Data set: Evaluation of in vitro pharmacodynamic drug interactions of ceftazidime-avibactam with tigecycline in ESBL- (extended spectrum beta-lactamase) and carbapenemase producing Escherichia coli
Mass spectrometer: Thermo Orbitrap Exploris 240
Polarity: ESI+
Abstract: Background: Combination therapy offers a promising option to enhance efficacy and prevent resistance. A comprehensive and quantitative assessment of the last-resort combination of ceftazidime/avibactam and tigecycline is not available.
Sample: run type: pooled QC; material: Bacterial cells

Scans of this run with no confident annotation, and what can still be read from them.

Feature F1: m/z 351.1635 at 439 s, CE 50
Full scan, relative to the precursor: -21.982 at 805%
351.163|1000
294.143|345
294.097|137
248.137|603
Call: Tentative composition C14H24N4NaO5+. (p = 0.52).
Peaks:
m/z 351.163 C14H24N4NaO5+ (precursor)
m/z 294.143 C12H21N3NaO4+
m/z 248.137 C11H19N3NaO2+

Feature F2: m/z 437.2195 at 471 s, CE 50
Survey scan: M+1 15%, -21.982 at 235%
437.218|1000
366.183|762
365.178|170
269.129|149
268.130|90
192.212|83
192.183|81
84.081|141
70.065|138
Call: Tentative composition C18H31N5NaO6+. What was isolated is the M+1 isotope of that ion.

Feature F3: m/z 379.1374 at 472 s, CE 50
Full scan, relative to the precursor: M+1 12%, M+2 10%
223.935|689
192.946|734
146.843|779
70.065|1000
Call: Ion formula C15H24KN4O5+; adduct and structure open. Another ion of the same compound would help confirm this. Much of the strong signal is not assigned to this ion.
